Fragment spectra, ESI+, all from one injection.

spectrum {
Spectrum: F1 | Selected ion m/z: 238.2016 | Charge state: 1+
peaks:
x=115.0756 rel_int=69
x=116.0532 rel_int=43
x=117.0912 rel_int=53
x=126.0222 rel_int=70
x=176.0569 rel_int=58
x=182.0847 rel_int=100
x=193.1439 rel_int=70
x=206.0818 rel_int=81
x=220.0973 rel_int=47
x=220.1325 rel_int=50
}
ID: Tentative composition C11H28NO4+. A better scan would help confirm this. It comes off at 3.7 min.

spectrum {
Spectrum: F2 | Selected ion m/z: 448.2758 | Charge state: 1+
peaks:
x=87.0443 rel_int=100 ann=C4H7O2+
x=89.0599 rel_int=23 ann=C4H9O2+
x=95.0493 rel_int=6 ann=C6H7O+
x=113.0599 rel_int=16 ann=C6H9O2+
x=131.0705 rel_int=14 ann=C6H11O3+
x=133.0862 rel_int=11 ann=C6H13O3+
x=175.0972 rel_int=5 ann=C8H15O4+
x=219.1234 rel_int=5 ann=C10H19O5+
x=395.1377 rel_int=4
x=395.2279 rel_int=4 ann=C18H35O9+ (loss of 2 H2O + NH3)
}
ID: [M+NH4]+ of C18H38O11; a weak lead is OCCOCCOCC(O)COCCOCCOCC(O)COCCOCCO or something close to it. It comes off at 3.7 min.

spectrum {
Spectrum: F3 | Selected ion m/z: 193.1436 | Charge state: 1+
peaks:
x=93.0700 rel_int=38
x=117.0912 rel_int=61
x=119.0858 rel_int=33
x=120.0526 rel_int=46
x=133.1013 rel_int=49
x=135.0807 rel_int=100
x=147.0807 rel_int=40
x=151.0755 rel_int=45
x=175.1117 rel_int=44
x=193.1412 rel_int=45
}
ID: Ion C9H21O4+, likely [M+H]+ of C9H20O4; structure open. It comes off at 3.7 min.

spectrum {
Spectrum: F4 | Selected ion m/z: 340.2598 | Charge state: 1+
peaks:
x=96.0809 rel_int=23 ann=C6H10N+
x=113.1075 rel_int=10 ann=C6H13N2+
x=114.0915 rel_int=25 ann=C6H12NO+
x=209.1651 rel_int=49 ann=C12H21N2O+ (loss of C6H13NO2)
x=227.1758 rel_int=23 ann=C12H23N2O2+ (loss of C6H11NO)
x=305.1395 rel_int=9
x=322.1297 rel_int=10
x=322.2493 rel_int=100 ann=C18H32N3O2+ (loss of H2O)
x=323.1162 rel_int=9
x=340.2595 rel_int=92 ann=C18H34N3O3+ (precursor)
}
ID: [M+H]+ of C18H33N3O3; best candidate, uncertain: O=C1CCCCCNC(=O)CCCCCNC(=O)CCCCCN1. It comes off at 3.8 min.
Possible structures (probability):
- O=C1CCCCCNC(=O)CCCCCNC(=O)CCCCCN1 as [M+H]+ (68%)
- 6-[6-(6-aminohexanoylamino)hexanoylamino]hexanoic acid, NCCCCCC(=O)NCCCCCC(=O)NCCCCCC(=O)O as [M+H-H2O]+ (3%)
- not listed (29%)

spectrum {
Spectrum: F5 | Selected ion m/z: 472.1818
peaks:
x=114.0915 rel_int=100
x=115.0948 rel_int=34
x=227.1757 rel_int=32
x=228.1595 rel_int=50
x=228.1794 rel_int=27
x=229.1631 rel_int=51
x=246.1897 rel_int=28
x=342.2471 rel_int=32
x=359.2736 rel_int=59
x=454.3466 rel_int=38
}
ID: The ion is C21H30NO11+. It comes off at 3.8 min.

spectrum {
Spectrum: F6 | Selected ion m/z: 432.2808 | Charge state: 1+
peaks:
x=87.0442 rel_int=6 ann=C4H7O2+
x=89.0598 rel_int=100 ann=C4H9O2+
x=131.0704 rel_int=2
x=133.0860 rel_int=71 ann=C6H13O3+
x=177.1123 rel_int=19 ann=C8H17O4+
x=221.1386 rel_int=4
x=327.2017 rel_int=2
x=371.2282 rel_int=2
x=415.2542 rel_int=17 ann=C18H39O10+ (loss of NH3)
}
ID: [M+NH4]+ of C18H38O10, probably Nonaethylene glycol, OCCOCCOCCOCCOCCOCCOCCOCCOCCO. Likely class: Organooxygen compounds. It comes off at 3.8 min.
Possible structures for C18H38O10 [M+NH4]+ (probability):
- Nonaethylene glycol, OCCOCCOCCOCCOCCOCCOCCOCCOCCO (88%)
- not listed (12%)

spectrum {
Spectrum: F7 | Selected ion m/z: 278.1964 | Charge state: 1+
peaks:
x=98.0965 rel_int=18 ann=C6H12N+ (loss of C7H16O5)
x=103.0391 rel_int=13 ann=C4H7O3+ (loss of C9H21NO2)
x=114.0915 rel_int=6 ann=C6H12NO+ (loss of C7H16O4)
x=116.1071 rel_int=7 ann=C6H14NO+ (loss of C7H14O4)
x=156.1385 rel_int=29 ann=C9H18NO+ (loss of C4H10O4)
x=174.1491 rel_int=100 ann=C9H20NO2+ (loss of C4H8O3)
x=236.1497 rel_int=14 ann=C10H22NO5+ (loss of C3H6)
x=246.1125 rel_int=6
x=260.0606 rel_int=15
x=278.1985 rel_int=24 ann=C13H28NO5+ (precursor)
}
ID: Ion C13H28NO5+, likely [M+H]+ of C13H27NO5; structure open. It comes off at 3.9 min.

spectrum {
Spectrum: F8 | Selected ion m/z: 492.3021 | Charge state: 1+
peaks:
x=87.0442 rel_int=100 ann=C4H7O2+
x=89.0598 rel_int=25 ann=C4H9O2+
x=95.0493 rel_int=5 ann=C6H7O+
x=113.0598 rel_int=20 ann=C6H9O2+
x=117.0913 rel_int=4 ann=C6H13O2+
x=131.0705 rel_int=13 ann=C6H11O3+
x=133.0861 rel_int=17 ann=C6H13O3+
x=157.0863 rel_int=5 ann=C8H13O3+
x=175.0968 rel_int=5 ann=C8H15O4+
x=177.1123 rel_int=4
}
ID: [M+NH4]+ of C20H42O12; a weak lead is OCCOCCOCCOCCOCCOOCCOCCOCCOCCOCCO or something close to it. Likely class: Organooxygen compounds. It comes off at 3.9 min.
Possible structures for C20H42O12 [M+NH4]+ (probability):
- OCCOCCOCCOCCOCCOOCCOCCOCCOCCOCCO (20%)
- not listed (80%)

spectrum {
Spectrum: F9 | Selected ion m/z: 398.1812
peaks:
x=299.1283 rel_int=45 ann=C18H19O4+ (loss of CH9NO4)
x=317.1023 rel_int=42 ann=C17H17O6+ (loss of C2H11NO2)
x=317.1392 rel_int=60 ann=C18H21O5+ (loss of CH7NO3)
x=335.1135 rel_int=36 ann=C17H19O7+ (loss of C2H9NO)
x=345.0966 rel_int=35
x=345.1340 rel_int=69 ann=C19H21O6+ (loss of 2 H2O + NH3)
x=363.1075 rel_int=73
x=363.1453 rel_int=100
x=381.1180 rel_int=49
x=381.1566 rel_int=71
}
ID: Ion C19H28NO8+, likely [M+NH4]+ of C19H24O8; structure open. It comes off at 3.9 min.

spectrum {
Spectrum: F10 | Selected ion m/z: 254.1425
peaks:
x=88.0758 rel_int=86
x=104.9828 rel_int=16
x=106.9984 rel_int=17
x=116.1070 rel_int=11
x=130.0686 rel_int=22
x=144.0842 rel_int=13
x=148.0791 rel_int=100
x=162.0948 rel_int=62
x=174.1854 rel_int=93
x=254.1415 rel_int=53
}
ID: Tentative formulas, best first: C10H24NO4S+ 0.26. Mass differences fit SO3 to 174.1854. By mass alone: 174.1854 C10H24NO+, 116.1070 C6H14NO+, 88.0758 C4H10NO+. It comes off at 3.9 min.

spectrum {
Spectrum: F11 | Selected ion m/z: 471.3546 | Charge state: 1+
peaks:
x=96.0809 rel_int=6 ann=C6H10N+
x=114.0915 rel_int=24 ann=C6H12NO+
x=209.1650 rel_int=9 ann=C12H21N2O+
x=227.1757 rel_int=11 ann=C12H23N2O2+
x=228.1597 rel_int=18 ann=C12H22NO3+
x=245.1863 rel_int=10 ann=C12H25N2O3+
x=341.2439 rel_int=8 ann=C18H33N2O4+ (loss of C6H14N2O)
x=358.2705 rel_int=15 ann=C18H36N3O4+ (loss of C6H11NO)
x=453.3438 rel_int=7 ann=C24H45N4O4+ (loss of H2O)
x=471.3547 rel_int=100 ann=C24H47N4O5+ (precursor)
}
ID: [M+H]+ of C24H46N4O5; best candidate, uncertain: NCCCCCC(=O)NCCCCCC(=O)NCCCCCC(=O)NCCCCCC(=O)O. It comes off at 4.0 min.
Possible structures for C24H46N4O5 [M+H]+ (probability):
- NCCCCCC(=O)NCCCCCC(=O)NCCCCCC(=O)NCCCCCC(=O)O (60%)
- not listed (40%)

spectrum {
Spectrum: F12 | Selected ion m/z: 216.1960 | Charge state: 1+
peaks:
x=87.0442 rel_int=95 ann=C4H7O2+ (loss of C8H19N)
x=100.1120 rel_int=6 ann=C6H14N+ (loss of C6H12O2)
x=130.1592 rel_int=9 ann=C8H20N+ (loss of C4H6O2)
x=142.1591 rel_int=6 ann=C9H20N+ (loss of C3H6O2)
x=156.1019 rel_int=6
x=156.1749 rel_int=31 ann=C10H22N+ (loss of C2H4O2)
x=163.0755 rel_int=7
x=181.0860 rel_int=41
x=199.0966 rel_int=10
x=216.1960 rel_int=100 ann=C12H26NO2+ (precursor)
}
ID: Ion C12H26NO2+, likely [M+H]+ of C12H25NO2; structure open. It comes off at 4.0 min.
Possible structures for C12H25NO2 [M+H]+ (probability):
- 2-(dibutylamino)ethyl acetate, CCCCN(CCCC)CCOC(C)=O (in silico) (19%)
- not listed (81%)

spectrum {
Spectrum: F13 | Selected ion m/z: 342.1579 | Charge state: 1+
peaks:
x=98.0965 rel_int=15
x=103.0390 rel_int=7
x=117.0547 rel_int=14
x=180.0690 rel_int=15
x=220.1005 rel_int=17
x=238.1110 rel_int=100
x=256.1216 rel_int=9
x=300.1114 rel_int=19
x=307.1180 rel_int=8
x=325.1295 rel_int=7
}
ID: Tentative formulas, best first: C13H28NO7S+ 0.26; C16H25ClN3O3+ 0.20; C15H25N3O4P+ 0.09. Mass differences fit C3H6 to 300.1114. By mass alone: 117.0547 C5H9O3+, 103.0390 C4H7O3+, 98.0965 C6H12N+. It comes off at 4.0 min.

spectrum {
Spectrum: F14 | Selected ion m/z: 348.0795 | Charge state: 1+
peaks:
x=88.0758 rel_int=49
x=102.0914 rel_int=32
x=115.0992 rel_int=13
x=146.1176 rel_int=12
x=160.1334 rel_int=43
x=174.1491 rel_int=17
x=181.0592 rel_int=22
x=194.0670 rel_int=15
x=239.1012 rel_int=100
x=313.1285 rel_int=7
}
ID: By mass alone: 146.1176 C7H16NO2+, 102.0914 C5H12NO+, 88.0758 C4H10NO+. It comes off at 4.0 min.

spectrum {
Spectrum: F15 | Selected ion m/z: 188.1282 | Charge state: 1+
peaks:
x=83.0857 rel_int=12 ann=C6H11+ (loss of C3H7NO3)
x=97.1012 rel_int=28 ann=C7H13+ (loss of C2H5NO3)
x=107.0855 rel_int=37 ann=C8H11+ (loss of CH7NO3)
x=124.1121 rel_int=16 ann=C8H14N+ (loss of CH2O2 + H2O)
x=125.0961 rel_int=40 ann=C8H13O+ (loss of CH5NO2)
x=135.0804 rel_int=27 ann=C9H11O+ (loss of 2 H2O + NH3)
x=142.1227 rel_int=22 ann=C8H16NO+ (loss of CH2O2)
x=152.1070 rel_int=16 ann=C9H14NO+ (loss of 2 H2O)
x=153.0910 rel_int=22 ann=C9H13O2+ (loss of H2O + NH3)
x=170.1176 rel_int=100 ann=C9H16NO2+ (loss of H2O)
}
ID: [M+H]+ of C9H17NO3; best candidate, uncertain: 9-amino-9-oxononanoic acid, NC(=O)CCCCCCCC(=O)O. It comes off at 4.0 min.
Possible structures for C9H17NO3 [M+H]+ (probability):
- 9-amino-9-oxononanoic acid, NC(=O)CCCCCCCC(=O)O (53%)
- 8-amino-7-oxononanoic acid, CC(N)C(=O)CCCCCC(=O)O (7%)
- 8-amino-2-methyl-8-oxooctanoic acid, CC(CCCCCC(N)=O)C(=O)O (5%)
- not listed (35%)

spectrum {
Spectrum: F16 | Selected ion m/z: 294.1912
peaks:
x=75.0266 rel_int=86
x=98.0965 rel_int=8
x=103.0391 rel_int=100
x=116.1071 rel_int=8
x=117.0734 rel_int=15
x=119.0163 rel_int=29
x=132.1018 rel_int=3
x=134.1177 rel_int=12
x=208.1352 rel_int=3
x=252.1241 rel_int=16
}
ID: Tentative composition C13H28NO6+. This ion alone may not settle the call. It comes off at 4.0 min.

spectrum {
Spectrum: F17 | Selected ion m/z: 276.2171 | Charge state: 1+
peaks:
x=98.0966 rel_int=11 ann=C6H12N+ (loss of C8H18O4)
x=101.0598 rel_int=7 ann=C5H9O2+ (loss of C9H21NO2)
x=116.1071 rel_int=5 ann=C6H14NO+ (loss of C8H16O3)
x=127.0754 rel_int=5 ann=C7H11O2+ (loss of C7H19NO2)
x=143.1068 rel_int=100 ann=C8H15O2+ (loss of C6H15NO2)
x=156.1385 rel_int=22 ann=C9H18NO+ (loss of C5H12O3)
x=174.1490 rel_int=78 ann=C9H20NO2+ (loss of C5H10O2)
x=223.1329 rel_int=9
x=241.1438 rel_int=6
x=276.2175 rel_int=78 ann=C14H30NO4+ (precursor)
}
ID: Tentative composition C14H30NO4+. It comes off at 4.0 min.

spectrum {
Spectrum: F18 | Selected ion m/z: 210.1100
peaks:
x=97.0651 rel_int=2 ann=C6H9O+ (loss of C3H8NNaO2)
x=117.0909 rel_int=2 ann=C6H13O2+ (loss of C3H4NNaO)
x=122.0603 rel_int=2 ann=C7H8NO+ (loss of C2H9NaO2)
x=151.0755 rel_int=21 ann=C9H11O2+ (loss of H6NNaO)
x=164.1060 rel_int=3
x=168.1016 rel_int=2 ann=C9H14NO2+ (loss of H3NaO)
x=192.1010 rel_int=5
x=193.0864 rel_int=2
x=195.0752 rel_int=15
x=210.1110 rel_int=100 ann=C9H17NNaO3+ (precursor)
}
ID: Tentative composition C9H17NNaO3+. This ion alone may not settle the call. It comes off at 4.0 min.

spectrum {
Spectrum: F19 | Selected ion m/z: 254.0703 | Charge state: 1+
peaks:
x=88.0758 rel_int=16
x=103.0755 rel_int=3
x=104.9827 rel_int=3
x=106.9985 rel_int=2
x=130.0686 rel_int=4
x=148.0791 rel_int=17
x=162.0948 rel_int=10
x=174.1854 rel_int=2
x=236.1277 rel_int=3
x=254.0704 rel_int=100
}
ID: By mass alone: 103.0755 C5H11O2+, 88.0758 C4H10NO+. It comes off at 4.0 min.

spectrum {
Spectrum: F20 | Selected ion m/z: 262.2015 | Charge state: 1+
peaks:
x=85.0650 rel_int=21 ann=C5H9O+ (loss of C8H19NO3)
x=98.0965 rel_int=8
x=100.1121 rel_int=7
x=103.0390 rel_int=9 ann=C4H7O3+ (loss of C9H21NO)
x=158.1542 rel_int=100 ann=C9H20NO+ (loss of C4H8O3)
x=167.1068 rel_int=37 ann=C10H15O2+ (loss of C3H13NO2)
x=176.1648 rel_int=8 ann=C9H22NO2+ (loss of C4H6O2)
x=185.1173 rel_int=9 ann=C10H17O3+ (loss of C3H11NO)
x=220.1546 rel_int=26 ann=C10H22NO4+ (loss of C3H6)
x=262.2027 rel_int=29 ann=C13H28NO4+ (precursor)
}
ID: Tentative composition C13H28NO4+. A better scan would help confirm this. It comes off at 4.1 min.

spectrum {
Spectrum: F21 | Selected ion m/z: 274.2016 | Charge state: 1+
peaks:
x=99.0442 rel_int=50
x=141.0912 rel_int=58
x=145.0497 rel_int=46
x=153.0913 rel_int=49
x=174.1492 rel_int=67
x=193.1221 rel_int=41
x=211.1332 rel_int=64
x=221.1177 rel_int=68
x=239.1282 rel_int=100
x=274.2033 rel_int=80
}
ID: By mass alone: 174.1492 C9H20NO2+, 145.0497 C6H9O4+, 141.0912 C8H13O2+, 99.0442 C5H7O2+. It comes off at 4.2 min.

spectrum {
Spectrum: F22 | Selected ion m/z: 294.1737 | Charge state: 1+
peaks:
x=75.0266 rel_int=100 ann=C3H7S+
x=98.0966 rel_int=9 ann=C6H12N+ (loss of C7H16O4S)
x=103.0390 rel_int=3
x=114.0915 rel_int=6 ann=C6H12NO+ (loss of C7H16O3S)
x=116.1071 rel_int=8 ann=C6H14NO+ (loss of C7H14O3S)
x=117.0734 rel_int=17 ann=C6H13S+ (loss of C7H15NO4)
x=119.0163 rel_int=30 ann=C4H7O2S+ (loss of C9H21NO2)
x=134.1177 rel_int=14 ann=C6H16NO2+ (loss of C7H12O2S)
x=252.1266 rel_int=18 ann=C10H22NO4S+ (loss of C3H6)
x=294.1742 rel_int=66 ann=C13H28NO4S+ (precursor)
}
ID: Tentative composition C13H28NO4S+. A better scan would help confirm this. It comes off at 4.2 min.

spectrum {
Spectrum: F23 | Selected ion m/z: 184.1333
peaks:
x=98.0965 rel_int=21 ann=C6H12N+ (loss of C4H6O2)
x=114.0915 rel_int=29 ann=C6H12NO+ (loss of C4H6O)
x=126.0915 rel_int=100 ann=C7H12NO+ (loss of C3H6O)
x=184.1333 rel_int=43 ann=C10H18NO2+ (precursor)
}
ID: Ion C10H18NO2+, likely [M+H]+ of C10H17NO2; structure open. It comes off at 4.2 min.
Possible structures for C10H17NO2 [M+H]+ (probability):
- 1-(3-oxobutyl)azepan-2-one, CC(=O)CCN1CCCCCC1=O (32%)
- not listed (68%)

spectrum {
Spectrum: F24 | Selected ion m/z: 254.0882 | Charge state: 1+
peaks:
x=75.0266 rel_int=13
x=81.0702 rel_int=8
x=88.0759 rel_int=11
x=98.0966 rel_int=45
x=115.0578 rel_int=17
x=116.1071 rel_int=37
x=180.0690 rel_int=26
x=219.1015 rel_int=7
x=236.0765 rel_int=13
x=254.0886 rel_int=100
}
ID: Tentative formulas, best first: C9H20NO3S2+ 0.18. Mass differences fit H2O to 236.0765. By mass alone: 88.0759 C4H10NO+. It comes off at 4.2 min.

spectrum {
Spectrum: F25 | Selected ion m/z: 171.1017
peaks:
x=79.0545 rel_int=16 ann=C6H7+ (loss of C3H8O3)
x=83.0857 rel_int=32 ann=C6H11+ (loss of C3H4O3)
x=93.0700 rel_int=31 ann=C7H9+ (loss of C2H6O3)
x=95.0492 rel_int=8 ann=C6H7O+ (loss of C3H8O2)
x=97.0649 rel_int=14 ann=C6H9O+ (loss of C3H6O2)
x=100.1121 rel_int=15
x=107.0856 rel_int=55 ann=C8H11+ (loss of CH2O2 + H2O)
x=111.0806 rel_int=100 ann=C7H11O+ (loss of C2H4O2)
x=125.0962 rel_int=84 ann=C8H13O+ (loss of CH2O2)
x=153.0912 rel_int=41 ann=C9H13O2+ (loss of H2O)
}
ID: Ion C9H15O3+, likely [M+H]+ of C9H14O3; structure open. It comes off at 4.3 min.

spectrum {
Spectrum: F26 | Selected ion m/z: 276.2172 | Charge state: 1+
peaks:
x=98.0964 rel_int=21 ann=C6H12N+ (loss of C8H18O4)
x=101.0599 rel_int=39 ann=C5H9O2+ (loss of C9H21NO2)
x=103.0390 rel_int=25 ann=C4H7O3+ (loss of C10H23NO)
x=143.1068 rel_int=100 ann=C8H15O2+ (loss of C6H15NO2)
x=156.1385 rel_int=48 ann=C9H18NO+ (loss of C5H12O3)
x=174.1490 rel_int=95 ann=C9H20NO2+ (loss of C5H10O2)
x=216.1597 rel_int=18 ann=C11H22NO3+ (loss of C3H8O)
x=223.1329 rel_int=26
x=241.1442 rel_int=16
x=276.2181 rel_int=99 ann=C14H30NO4+ (precursor)
}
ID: Tentative composition C14H30NO4+. It comes off at 4.4 min.

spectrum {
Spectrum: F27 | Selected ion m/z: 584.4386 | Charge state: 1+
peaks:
x=96.0808 rel_int=7 ann=C6H10N+
x=114.0915 rel_int=24 ann=C6H12NO+
x=209.1650 rel_int=12 ann=C12H21N2O+
x=227.1755 rel_int=10 ann=C12H23N2O2+
x=228.1600 rel_int=14 ann=C12H22NO3+
x=322.2499 rel_int=8 ann=C18H32N3O2+
x=358.2706 rel_int=7 ann=C18H36N3O4+
x=471.3544 rel_int=12 ann=C24H47N4O5+ (loss of C6H11NO)
x=566.4276 rel_int=7 ann=C30H56N5O5+ (loss of H2O)
x=584.4389 rel_int=100 ann=C30H58N5O6+ (precursor)
}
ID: [M+H]+ of C30H57N5O6, probably NCCCCCC(=O)NCCCCCC(=O)NCCCCCC(=O)NCCCCCC(=O)NCCCCCC(=O)O. It comes off at 4.4 min.
Possible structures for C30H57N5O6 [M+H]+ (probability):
- NCCCCCC(=O)NCCCCCC(=O)NCCCCCC(=O)NCCCCCC(=O)NCCCCCC(=O)O (79%)
- not listed (21%)

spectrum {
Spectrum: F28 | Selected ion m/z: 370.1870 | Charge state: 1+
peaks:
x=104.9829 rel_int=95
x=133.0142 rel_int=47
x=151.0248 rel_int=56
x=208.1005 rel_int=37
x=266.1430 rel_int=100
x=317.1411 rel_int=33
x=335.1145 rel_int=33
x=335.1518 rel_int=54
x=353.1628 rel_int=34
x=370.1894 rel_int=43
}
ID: The ion is C18H28NO7+. A better scan would help confirm this. It comes off at 4.5 min.

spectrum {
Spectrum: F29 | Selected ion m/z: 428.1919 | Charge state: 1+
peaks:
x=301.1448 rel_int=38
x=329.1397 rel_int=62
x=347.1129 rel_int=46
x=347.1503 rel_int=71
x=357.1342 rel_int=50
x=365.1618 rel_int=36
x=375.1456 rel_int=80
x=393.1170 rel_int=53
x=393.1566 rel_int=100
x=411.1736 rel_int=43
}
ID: Ion C20H30NO9+, likely [M+NH4]+ of C20H26O9; structure open. It comes off at 4.6 min.

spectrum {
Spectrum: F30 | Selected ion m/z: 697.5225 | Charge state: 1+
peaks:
x=96.0808 rel_int=9 ann=C6H10N+
x=114.0914 rel_int=29 ann=C6H12NO+
x=209.1650 rel_int=19 ann=C12H21N2O+
x=227.1756 rel_int=10 ann=C12H23N2O2+
x=228.1597 rel_int=16 ann=C12H22NO3+
x=322.2491 rel_int=10 ann=C18H32N3O2+
x=340.2596 rel_int=6 ann=C18H34N3O3+
x=341.2440 rel_int=6 ann=C18H33N2O4+
x=584.4385 rel_int=8 ann=C30H58N5O6+ (loss of C6H11NO)
x=697.5226 rel_int=100 ann=C36H69N6O7+ (precursor)
}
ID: [M+H]+ of C36H68N6O7; a weak lead is NCCCCCC(=O)NCCCCCC(=O)NCCCCCC(=O)NCCCCCC(=O)NCCCCCC(=O)NCCCCCC(=O)O or something close to it. It comes off at 4.6 min.
Possible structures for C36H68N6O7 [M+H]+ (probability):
- NCCCCCC(=O)NCCCCCC(=O)NCCCCCC(=O)NCCCCCC(=O)NCCCCCC(=O)NCCCCCC(=O)O (27%)
- NCCCCCCNC(=O)CCCCC(=O)NCCCCCCNC(=O)CCCCC(=O)NCCCCCCNC(=O)CCCCC(=O)O (5%)
- not listed (68%)

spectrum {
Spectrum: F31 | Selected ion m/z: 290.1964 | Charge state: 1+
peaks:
x=103.0390 rel_int=15 ann=C4H7O3+ (loss of C10H21NO2)
x=112.0758 rel_int=19 ann=C6H10NO+ (loss of C8H18O4)
x=114.0914 rel_int=3
x=143.0704 rel_int=2
x=154.0973 rel_int=2
x=154.1228 rel_int=100 ann=C9H16NO+ (loss of C5H12O4)
x=172.1334 rel_int=6 ann=C9H18NO2+ (loss of C5H10O3)
x=186.1489 rel_int=4
x=216.1232 rel_int=16 ann=C10H18NO4+ (loss of C4H10O)
x=258.1703 rel_int=63 ann=C13H24NO4+ (loss of CH4O)
}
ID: Tentative composition C14H28NO5+. It comes off at 4.7 min.

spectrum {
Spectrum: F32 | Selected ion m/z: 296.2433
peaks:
x=75.0266 rel_int=8
x=77.0224 rel_int=31
x=98.0965 rel_int=10
x=117.0911 rel_int=87 ann=C6H13O2+ (loss of C8H21NO3)
x=121.0120 rel_int=13
x=174.1490 rel_int=18
x=175.1330 rel_int=23
x=251.1856 rel_int=100 ann=C12H27O5+ (loss of C2H7N)
x=254.1220 rel_int=7
x=278.1396 rel_int=8
}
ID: [M+NH4]+ of C14H30O5; best candidate, uncertain: CCOCC(C)OCC(C)OCC(C)OCC(C)O. Likely class: Organooxygen compounds. It comes off at 4.7 min.
Possible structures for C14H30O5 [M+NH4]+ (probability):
- CCOCC(C)OCC(C)OCC(C)OCC(C)O (57%)
- 2-[2-[2-(2-ethoxypropoxy)propoxy]propoxy]propan-1-ol, CCOC(C)COC(C)COC(C)COC(C)CO (6%)
- not listed (37%)

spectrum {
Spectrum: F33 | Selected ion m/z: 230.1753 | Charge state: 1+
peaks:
x=112.1122 rel_int=27 ann=C7H14N+ (loss of C5H10O3)
x=130.1228 rel_int=31 ann=C7H16NO+ (loss of C5H8O2)
x=153.0912 rel_int=3
x=174.1126 rel_int=100 ann=C8H16NO3+ (loss of C4H8)
x=177.0913 rel_int=4
x=195.1016 rel_int=6
x=213.1123 rel_int=6
x=230.1753 rel_int=38 ann=C12H24NO3+ (precursor)
}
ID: [M+H]+ of C12H23NO3, probably Icaridin, CCC(C)OC(=O)N1CCCCC1CCO. It comes off at 4.7 min.
Possible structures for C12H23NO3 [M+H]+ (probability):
- Icaridin, CCC(C)OC(=O)N1CCCCC1CCO (81%)
- not listed (19%)

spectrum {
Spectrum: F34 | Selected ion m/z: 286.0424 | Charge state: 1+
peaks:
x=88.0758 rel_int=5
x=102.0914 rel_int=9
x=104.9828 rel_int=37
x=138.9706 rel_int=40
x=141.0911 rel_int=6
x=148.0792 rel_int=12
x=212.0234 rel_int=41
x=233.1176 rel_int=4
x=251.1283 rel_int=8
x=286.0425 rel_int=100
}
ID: No confident match or formula. It comes off at 4.8 min.

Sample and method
Source given for the study: environmental samples
Instrument: Q Exactive
Study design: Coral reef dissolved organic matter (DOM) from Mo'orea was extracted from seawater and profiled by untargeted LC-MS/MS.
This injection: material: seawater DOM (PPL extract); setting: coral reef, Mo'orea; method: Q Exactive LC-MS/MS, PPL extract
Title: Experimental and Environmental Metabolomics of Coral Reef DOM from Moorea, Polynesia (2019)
